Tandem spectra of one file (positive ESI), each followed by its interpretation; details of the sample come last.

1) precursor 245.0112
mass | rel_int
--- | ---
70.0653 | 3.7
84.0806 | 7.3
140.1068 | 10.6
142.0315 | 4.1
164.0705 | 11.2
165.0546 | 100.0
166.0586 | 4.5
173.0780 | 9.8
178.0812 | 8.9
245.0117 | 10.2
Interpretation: Tentative composition C9H9O6S+. Elutes at 58 s.
Assigned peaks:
m/z 165.0546 C9H9O3+
m/z 245.0117 C9H9O6S+ precursor

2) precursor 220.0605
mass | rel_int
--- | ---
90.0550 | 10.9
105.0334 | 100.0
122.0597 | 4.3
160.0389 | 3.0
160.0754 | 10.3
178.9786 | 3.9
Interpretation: Tentatively Benzoyl-aspartic acid, O=C(O)CC(NC(=O)c1ccccc1)C(=O)O (C11H11NO5, [M+H-H2O]+). Elutes at 63 s.
Chance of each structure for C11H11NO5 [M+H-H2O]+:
Benzoyl-aspartic acid, O=C(O)CC(NC(=O)c1ccccc1)C(=O)O (65%)
not listed (35%)
Assigned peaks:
m/z 105.0334 C7H5O+
m/z 122.0597 C7H8NO+

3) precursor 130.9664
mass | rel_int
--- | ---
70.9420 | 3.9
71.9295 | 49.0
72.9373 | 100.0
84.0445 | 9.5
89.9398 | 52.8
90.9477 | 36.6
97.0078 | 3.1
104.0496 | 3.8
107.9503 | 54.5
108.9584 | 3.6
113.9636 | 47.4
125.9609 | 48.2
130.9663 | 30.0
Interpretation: Reads as inorganic or metal-containing ion. Elutes at 63 s.

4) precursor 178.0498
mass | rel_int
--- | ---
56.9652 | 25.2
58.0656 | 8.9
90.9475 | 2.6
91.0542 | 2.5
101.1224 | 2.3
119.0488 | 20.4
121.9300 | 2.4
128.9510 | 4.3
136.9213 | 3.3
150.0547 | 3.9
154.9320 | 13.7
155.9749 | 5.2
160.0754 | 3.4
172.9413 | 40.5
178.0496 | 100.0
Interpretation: Tentative composition C9H8NO3+. The call may need more than this one scan. Elutes at 64 s.

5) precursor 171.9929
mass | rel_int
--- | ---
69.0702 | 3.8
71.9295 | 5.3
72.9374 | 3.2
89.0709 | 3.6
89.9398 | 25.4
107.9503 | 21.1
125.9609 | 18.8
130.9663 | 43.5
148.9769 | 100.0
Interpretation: Reads as inorganic or metal-containing ion. Elutes at 67 s.

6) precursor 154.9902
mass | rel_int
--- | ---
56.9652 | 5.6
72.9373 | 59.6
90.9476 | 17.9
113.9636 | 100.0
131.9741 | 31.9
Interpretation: Reads as inorganic or metal-containing ion. Elutes at 67 s.

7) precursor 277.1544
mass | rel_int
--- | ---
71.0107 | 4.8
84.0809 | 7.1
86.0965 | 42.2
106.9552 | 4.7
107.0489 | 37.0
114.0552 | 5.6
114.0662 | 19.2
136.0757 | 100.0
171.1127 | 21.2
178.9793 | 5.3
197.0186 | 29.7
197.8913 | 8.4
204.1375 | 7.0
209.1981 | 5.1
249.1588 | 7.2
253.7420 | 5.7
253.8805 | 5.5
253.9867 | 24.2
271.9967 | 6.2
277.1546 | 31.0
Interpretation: [M+H]+ of C15H20N2O3; probably Cyclo(Tyr-Leu), CC(C)CC1NC(=O)C(Cc2ccc(O)cc2)NC1=O or a near isomer. Likely class: Carboxylic acids and derivatives. Elutes at 71 s.
Chance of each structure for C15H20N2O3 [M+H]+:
Cyclo(Tyr-Leu), CC(C)CC1NC(=O)C(Cc2ccc(O)cc2)NC1=O (86%)
not listed (14%)
Assigned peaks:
m/z 84.0809 C5H10N+
m/z 86.0965 C5H12N+
m/z 107.0489 C7H7O+
m/z 114.0552 C5H8NO2+
m/z 136.0757 C8H10NO+
m/z 171.1127 C8H15N2O2+
m/z 204.1375 C13H18NO+
m/z 249.1588 C14H21N2O2+
m/z 277.1546 C15H21N2O3+ precursor

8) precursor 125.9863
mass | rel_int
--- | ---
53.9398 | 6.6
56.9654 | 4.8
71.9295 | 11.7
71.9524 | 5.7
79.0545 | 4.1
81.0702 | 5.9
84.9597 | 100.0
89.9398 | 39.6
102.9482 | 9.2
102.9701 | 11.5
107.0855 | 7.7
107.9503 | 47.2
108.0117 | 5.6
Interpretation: Reads as inorganic or metal-containing ion. Elutes at 72 s.

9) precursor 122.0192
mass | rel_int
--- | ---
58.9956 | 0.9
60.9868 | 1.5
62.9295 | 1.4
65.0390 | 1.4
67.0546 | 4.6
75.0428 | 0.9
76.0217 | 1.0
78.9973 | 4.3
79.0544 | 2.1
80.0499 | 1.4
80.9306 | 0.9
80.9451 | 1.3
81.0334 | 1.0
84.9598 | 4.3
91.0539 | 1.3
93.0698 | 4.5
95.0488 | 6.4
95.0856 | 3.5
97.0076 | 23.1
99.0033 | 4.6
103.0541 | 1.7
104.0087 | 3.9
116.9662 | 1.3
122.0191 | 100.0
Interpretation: Mass differences fit H2O to 104.0087. Formula: undetermined. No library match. Elutes at 72 s.

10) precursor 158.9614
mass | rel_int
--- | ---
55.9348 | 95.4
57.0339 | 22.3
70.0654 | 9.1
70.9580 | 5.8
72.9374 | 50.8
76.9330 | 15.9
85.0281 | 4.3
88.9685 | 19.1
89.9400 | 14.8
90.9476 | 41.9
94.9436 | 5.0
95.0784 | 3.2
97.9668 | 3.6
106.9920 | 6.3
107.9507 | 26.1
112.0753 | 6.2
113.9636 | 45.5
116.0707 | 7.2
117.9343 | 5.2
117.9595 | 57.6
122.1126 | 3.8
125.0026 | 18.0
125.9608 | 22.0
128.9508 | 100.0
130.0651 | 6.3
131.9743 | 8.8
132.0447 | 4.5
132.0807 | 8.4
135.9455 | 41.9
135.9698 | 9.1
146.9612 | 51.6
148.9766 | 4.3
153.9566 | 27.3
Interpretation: Reads as inorganic or metal-containing ion. Elutes at 73 s.

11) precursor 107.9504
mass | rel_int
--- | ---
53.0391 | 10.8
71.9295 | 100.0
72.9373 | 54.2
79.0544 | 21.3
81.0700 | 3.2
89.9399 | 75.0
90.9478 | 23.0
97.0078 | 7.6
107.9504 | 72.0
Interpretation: Reads as inorganic or metal-containing ion. Elutes at 74 s.

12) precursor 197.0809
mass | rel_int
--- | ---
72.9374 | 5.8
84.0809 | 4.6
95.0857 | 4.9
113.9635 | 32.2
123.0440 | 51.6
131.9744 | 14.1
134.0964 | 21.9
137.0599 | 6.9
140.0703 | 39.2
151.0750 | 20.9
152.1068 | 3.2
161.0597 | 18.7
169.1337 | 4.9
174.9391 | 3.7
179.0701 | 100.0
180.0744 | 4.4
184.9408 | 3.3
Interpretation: Ion C10H13O4+, likely [M+H]+ of C10H12O4; structure open. Elutes at 74 s.
Assigned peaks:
m/z 95.0857 C7H11+
m/z 123.0440 C7H7O2+
m/z 137.0599 C8H9O2+
m/z 151.0750 C9H11O2+
m/z 161.0597 C10H9O2+
m/z 179.0701 C10H11O3+

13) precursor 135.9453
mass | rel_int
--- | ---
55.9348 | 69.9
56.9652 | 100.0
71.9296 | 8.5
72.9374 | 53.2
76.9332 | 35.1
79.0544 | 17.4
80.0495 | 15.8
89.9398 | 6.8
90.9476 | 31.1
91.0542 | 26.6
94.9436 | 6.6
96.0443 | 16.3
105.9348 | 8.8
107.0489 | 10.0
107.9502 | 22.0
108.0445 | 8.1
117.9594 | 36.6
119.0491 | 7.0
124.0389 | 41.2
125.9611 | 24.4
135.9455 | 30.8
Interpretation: Reads as inorganic or metal-containing ion. Elutes at 79 s.

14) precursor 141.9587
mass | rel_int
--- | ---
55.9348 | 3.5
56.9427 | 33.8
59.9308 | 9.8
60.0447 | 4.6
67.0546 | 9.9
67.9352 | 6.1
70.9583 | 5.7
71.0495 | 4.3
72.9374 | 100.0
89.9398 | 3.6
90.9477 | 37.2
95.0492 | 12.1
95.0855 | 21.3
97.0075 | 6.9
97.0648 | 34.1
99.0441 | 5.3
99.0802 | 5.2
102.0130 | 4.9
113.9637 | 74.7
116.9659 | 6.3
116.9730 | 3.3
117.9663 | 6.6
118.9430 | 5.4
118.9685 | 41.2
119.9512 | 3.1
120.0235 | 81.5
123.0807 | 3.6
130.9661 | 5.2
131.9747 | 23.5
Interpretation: Reads as inorganic or metal-containing ion. Elutes at 80 s.

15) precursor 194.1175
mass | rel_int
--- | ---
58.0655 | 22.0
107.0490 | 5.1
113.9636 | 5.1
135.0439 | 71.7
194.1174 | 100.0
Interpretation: Tentatively (4-carboxyphenyl)methyl-trimethylazanium, C[N+](C)(C)Cc1ccc(C(=O)O)cc1 (C11H16NO2, [M]+). Elutes at 81 s.
Chance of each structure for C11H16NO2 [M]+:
(4-carboxyphenyl)methyl-trimethylazanium, C[N+](C)(C)Cc1ccc(C(=O)O)cc1 (57%)
(3-carboxyphenyl)methyl-trimethylazanium, C[N+](C)(C)Cc1cccc(C(=O)O)c1 (6%)
not listed (37%)
Assigned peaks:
m/z 58.0655 C3H8N+
m/z 107.0490 C7H7O+
m/z 135.0439 C8H7O2+
m/z 194.1174 C11H16NO2+ precursor

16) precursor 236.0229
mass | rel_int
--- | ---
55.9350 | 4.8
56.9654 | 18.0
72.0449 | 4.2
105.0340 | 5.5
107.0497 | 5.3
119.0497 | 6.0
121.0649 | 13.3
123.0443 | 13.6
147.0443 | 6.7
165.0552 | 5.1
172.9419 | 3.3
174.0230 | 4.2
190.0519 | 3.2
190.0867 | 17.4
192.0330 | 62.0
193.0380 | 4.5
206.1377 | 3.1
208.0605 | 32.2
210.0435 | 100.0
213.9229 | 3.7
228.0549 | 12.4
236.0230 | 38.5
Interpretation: Reads as calcium adduct ion (CaC9H10NO4+). Elutes at 88 s.

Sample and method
Source: Mus musculus
MS platform: Q Exactive
Preparation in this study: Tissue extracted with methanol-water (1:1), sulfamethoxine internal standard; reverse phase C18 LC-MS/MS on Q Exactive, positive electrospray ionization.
This injection: sex: female; extract: methanol-water (1:1); method: C18 reverse phase, positive ESI, Q Exactive
Title: ABX 3D Mouse Plates 17-21
Repository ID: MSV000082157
